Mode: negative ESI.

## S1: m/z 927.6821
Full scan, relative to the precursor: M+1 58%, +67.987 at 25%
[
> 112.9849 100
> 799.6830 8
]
Ion formula C49H97N2NaO10P-; adduct and structure open. Another ion of the same compound would help confirm this. tR 792 s. Energy setting: 25.

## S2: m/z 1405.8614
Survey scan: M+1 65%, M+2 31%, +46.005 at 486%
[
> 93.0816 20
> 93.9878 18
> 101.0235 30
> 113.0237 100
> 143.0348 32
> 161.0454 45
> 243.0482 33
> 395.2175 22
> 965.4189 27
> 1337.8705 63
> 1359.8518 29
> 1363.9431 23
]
Best ion formula, uncertain: C69H126N2NaO25-. Another ion of the same compound would help confirm this. tR 792 s. Energy setting: 25.
Peaks:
- 143.0348 = C6H7O4-
- 161.0454 = C6H9O5-
- 243.0482 = C5H11N2O9-
- 395.2175 = C18H32N2NaO6-
- 965.4189 = C37H70N2NaO25-
- 1359.8518 = C68H124N2NaO23- (CH2O2 lost)

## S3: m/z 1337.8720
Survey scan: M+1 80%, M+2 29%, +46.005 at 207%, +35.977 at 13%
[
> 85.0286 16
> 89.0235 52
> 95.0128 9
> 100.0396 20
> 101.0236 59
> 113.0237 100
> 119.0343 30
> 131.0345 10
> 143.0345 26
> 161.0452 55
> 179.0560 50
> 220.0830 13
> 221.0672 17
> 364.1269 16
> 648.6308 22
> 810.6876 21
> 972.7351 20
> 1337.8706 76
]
Ion formula C68H125N2O23-; adduct and structure open. tR 793 s. Energy setting: 25.

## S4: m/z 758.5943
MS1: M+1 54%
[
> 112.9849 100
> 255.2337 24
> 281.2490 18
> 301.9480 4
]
Ion formula C44H81NNaO7-; adduct and structure open. Another ion of the same compound would help confirm this. tR 793 s. Energy setting: 25.

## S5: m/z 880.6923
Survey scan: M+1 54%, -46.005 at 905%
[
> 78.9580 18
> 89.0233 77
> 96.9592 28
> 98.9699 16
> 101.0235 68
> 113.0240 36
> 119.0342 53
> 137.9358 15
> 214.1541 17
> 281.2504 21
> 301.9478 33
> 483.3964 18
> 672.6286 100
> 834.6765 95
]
Best ion formula, uncertain: C51H94NO10-. tR 793 s. Energy setting: 25.

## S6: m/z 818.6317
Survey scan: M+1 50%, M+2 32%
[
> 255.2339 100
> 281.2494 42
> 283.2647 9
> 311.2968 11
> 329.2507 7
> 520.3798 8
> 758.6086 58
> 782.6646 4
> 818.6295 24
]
A weak lead: PC O-36:1, C44H88NO7P, [M+HCOO]-. tR 794 s. Energy setting: 25.
Peaks:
- 255.2339 = C16H31O2-
- 281.2494 = C18H33O2-
- 283.2647 = C18H35O2-
- 311.2968 = C20H39O2-
- 520.3798 = C27H55NO6P-
- 758.6086 = C43H85NO7P- (C2H4O2 lost)
- 818.6295 = precursor

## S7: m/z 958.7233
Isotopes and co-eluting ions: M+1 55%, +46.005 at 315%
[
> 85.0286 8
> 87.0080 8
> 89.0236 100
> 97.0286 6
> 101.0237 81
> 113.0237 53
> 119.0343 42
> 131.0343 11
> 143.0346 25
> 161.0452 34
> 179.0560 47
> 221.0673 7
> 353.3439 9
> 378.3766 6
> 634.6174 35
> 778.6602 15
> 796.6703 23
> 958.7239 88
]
Ion formula C53H100NO13-; adduct and structure open. tR 794 s. Energy setting: 25.

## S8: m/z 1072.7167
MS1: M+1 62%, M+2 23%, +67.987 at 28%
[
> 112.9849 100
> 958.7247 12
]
Ion formula C55H103NNaO17-; adduct and structure open. Another ion of the same compound would help confirm this. tR 794 s. Energy setting: 25.

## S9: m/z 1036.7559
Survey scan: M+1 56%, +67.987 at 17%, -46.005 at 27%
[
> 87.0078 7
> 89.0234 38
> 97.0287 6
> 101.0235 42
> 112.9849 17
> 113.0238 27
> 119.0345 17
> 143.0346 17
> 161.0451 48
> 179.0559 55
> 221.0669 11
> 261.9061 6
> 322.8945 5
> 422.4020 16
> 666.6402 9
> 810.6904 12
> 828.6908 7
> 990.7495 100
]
Best ion formula, uncertain: C55H106NO16-. tR 795 s. Energy setting: 25.
Peaks:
- 113.0238 = C5H5O3-
- 119.0345 = C4H7O4-
- 143.0346 = C6H7O4-
- 161.0451 = C6H9O5-
- 179.0559 = C6H11O6-
- 221.0669 = C8H13O7-
- 422.4020 = C27H52NO2-
- 990.7495 = C54H104NO14- (CH2O2 lost)

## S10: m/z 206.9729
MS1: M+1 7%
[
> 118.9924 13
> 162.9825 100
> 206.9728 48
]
Likely inorganic or metal-containing ion. tR 796 s. Energy setting: 25.

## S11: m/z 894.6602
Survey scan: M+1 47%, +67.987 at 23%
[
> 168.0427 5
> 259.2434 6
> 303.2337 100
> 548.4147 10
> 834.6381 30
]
A weak lead: PC O-42:5, C50H92NO7P, [M+HCOO]-. tR 800 s. Energy setting: 25.
Peaks:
- 168.0427 = C4H11NO4P-
- 259.2434 = C19H31-
- 303.2337 = C20H31O2-
- 834.6381 = C49H89NO7P- (C2H4O2 lost)

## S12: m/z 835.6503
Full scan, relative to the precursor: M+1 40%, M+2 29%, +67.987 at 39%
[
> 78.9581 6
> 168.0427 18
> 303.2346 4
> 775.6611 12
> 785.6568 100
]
Best ion formula, uncertain: C46H93ClN2O6P-. Another ion of the same compound would help confirm this. tR 800 s. Energy setting: 25.

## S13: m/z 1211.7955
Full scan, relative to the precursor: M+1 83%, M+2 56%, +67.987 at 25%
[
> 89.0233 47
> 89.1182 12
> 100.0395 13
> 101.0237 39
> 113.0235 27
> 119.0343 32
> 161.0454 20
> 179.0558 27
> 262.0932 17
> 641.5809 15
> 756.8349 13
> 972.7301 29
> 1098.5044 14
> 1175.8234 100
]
C62H116ClN2O18-; most likely C62H116N2O18 as [M+Cl]-. No structure assigned. tR 801 s. Energy setting: 25.

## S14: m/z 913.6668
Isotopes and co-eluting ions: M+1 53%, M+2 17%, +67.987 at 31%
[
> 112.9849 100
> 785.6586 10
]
Best ion formula, uncertain: C48H95N2NaO10P-. Another ion of the same compound would help confirm this. tR 801 s. Energy setting: 25.

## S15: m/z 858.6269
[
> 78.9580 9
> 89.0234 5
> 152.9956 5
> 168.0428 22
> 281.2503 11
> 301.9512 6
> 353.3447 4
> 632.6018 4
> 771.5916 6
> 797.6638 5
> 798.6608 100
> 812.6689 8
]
Best ion formula, uncertain: C47H89NO10P-. Another ion of the same compound would help confirm this. Much of the strong signal is not assigned to this ion. The spectrum may be mixed. tR 802 s. Energy setting: 25.

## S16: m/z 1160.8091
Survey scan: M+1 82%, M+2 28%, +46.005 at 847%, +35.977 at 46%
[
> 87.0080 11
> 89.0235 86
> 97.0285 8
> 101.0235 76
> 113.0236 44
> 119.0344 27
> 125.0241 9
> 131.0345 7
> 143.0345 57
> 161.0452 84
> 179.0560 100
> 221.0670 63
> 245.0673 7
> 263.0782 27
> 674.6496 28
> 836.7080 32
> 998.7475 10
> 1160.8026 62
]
[M-H]- of C62H115NO18; a weak lead is iGb3Cer d18:1/26:1, CCCCCCCCC=CCCCCCCCCCCCCCCCC(=O)NC(COC1OC(CO)C(OC2OC(CO)C(O)C(OC3OC(CO)C(O)C(O)C3O)C2O)C(O)C1O)C(O)C=CCCCCCCCCCCCCC or something close to it. tR 803 s. Energy setting: 25.
Peaks:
- 119.0344 = C4H7O4-
- 125.0241 = C6H5O3-
- 131.0345 = C5H7O4-
- 143.0345 = C6H7O4-
- 161.0452 = C6H9O5-
- 179.0560 = C6H11O6-
- 221.0670 = C8H13O7-
- 245.0673 = C10H13O7-
- 263.0782 = C10H15O8-
- 998.7475 = C60H102O11-•
- 1160.8026 = precursor

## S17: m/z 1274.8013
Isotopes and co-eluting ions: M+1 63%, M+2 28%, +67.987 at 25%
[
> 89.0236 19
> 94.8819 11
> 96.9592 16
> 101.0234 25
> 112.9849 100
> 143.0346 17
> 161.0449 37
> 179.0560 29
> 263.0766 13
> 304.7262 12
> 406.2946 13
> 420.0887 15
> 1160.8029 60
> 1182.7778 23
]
Best ion formula, uncertain: C64H115F3NO20-. Another ion of the same compound would help confirm this. tR 804 s. Energy setting: 25.

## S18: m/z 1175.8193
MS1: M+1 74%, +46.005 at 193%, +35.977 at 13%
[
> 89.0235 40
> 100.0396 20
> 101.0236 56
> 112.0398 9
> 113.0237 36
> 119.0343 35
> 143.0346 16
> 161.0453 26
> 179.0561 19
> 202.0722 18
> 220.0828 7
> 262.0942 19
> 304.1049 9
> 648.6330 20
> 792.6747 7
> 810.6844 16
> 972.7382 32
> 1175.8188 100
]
Ion formula C62H115N2O18-; adduct and structure open. tR 805 s. Energy setting: 25.

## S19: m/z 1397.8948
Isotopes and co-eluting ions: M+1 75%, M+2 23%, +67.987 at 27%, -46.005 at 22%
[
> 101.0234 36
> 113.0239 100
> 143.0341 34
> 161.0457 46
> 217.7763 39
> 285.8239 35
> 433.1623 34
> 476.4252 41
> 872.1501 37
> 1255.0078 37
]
Best ion formula, uncertain: C70H129N2O25-. tR 807 s. Energy setting: 25.
Peaks:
- 113.0239 = C5H5O3-
- 161.0457 = C6H9O5-
- 476.4252 = C31H56O3-•

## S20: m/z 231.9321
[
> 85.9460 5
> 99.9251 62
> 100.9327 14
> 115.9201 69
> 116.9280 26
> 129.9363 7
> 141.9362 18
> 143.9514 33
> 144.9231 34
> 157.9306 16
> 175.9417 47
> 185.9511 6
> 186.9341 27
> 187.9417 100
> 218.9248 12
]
Likely inorganic or metal-containing ion. tR 807 s. Energy setting: 25.

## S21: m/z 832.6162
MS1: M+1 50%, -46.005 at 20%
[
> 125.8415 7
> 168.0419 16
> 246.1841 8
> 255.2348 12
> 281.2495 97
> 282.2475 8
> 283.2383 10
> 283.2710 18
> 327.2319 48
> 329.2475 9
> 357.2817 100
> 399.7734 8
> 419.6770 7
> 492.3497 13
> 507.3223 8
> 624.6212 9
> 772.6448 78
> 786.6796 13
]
Best ion formula, uncertain: C49H85NO7P-. What was isolated is the M+2 isotope of that ion. tR 807 s. Energy setting: 25.

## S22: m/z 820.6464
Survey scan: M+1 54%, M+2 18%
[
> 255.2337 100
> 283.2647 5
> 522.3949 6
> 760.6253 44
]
A weak lead: PC O-36:0, C44H90NO7P, [M+HCOO]-. tR 808 s. Energy setting: 25.
Peaks:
- 255.2337 = C16H31O2-
- 283.2647 = C18H35O2-
- 522.3949 = C27H57NO6P-
- 760.6253 = C43H87NO7P- (C2H4O2 lost)

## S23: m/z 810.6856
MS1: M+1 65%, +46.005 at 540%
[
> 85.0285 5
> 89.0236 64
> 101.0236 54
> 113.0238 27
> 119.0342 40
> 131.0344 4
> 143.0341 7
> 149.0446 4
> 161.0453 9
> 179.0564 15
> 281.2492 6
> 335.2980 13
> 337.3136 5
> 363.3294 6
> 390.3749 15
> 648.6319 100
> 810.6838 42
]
Lipid HexCer 42:1;O2 (C48H93NO8, [M-H]-); chains and positions are not fixed. tR 808 s. Energy setting: 25.

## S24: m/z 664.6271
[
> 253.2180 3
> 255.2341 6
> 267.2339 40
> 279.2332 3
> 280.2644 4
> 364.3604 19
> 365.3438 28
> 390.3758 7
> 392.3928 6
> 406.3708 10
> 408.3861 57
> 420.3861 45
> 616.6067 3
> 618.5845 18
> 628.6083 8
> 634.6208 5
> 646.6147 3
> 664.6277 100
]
A weak lead: Cer 42:1;O3, C42H83NO4, [M-H]-. The spectrum may be mixed. tR 808 s. Energy setting: 25.
Peaks:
- 253.2180 = C16H29O2-
- 255.2341 = C16H31O2-
- 267.2339 = C17H31O2-
- 279.2332 = C18H31O2-
- 280.2644 = C18H34NO-
- 364.3604 = C24H46NO-
- 365.3438 = C24H45O2-
- 390.3758 = C26H48NO-
- 406.3708 = C26H48NO2-
- 408.3861 = C26H50NO2-
- 420.3861 = C27H50NO2-
- 616.6067 = C41H78NO2- (CH4O2 lost)
- 618.5845 = C40H76NO3- (C2H6O lost)
- 646.6147 = C42H80NO3- (H2O lost)
- 664.6277 = precursor

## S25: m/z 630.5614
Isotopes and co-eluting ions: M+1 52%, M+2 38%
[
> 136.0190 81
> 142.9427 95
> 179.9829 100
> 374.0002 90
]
Ion formula C38H77ClNO3-; adduct and structure open. Another ion of the same compound would help confirm this. Much of the strong signal is not assigned to this ion. tR 808 s. Energy setting: 25.

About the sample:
Source: Homo sapiens
Acquired on: ABI Sciex 6600 TripleTOF
Preparation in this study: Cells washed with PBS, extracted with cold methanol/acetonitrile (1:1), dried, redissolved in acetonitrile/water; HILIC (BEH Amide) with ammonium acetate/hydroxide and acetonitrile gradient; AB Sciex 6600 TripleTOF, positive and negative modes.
Material: Cultured cells
Strain: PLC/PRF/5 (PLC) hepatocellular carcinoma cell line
Genotype: wild type
Sample: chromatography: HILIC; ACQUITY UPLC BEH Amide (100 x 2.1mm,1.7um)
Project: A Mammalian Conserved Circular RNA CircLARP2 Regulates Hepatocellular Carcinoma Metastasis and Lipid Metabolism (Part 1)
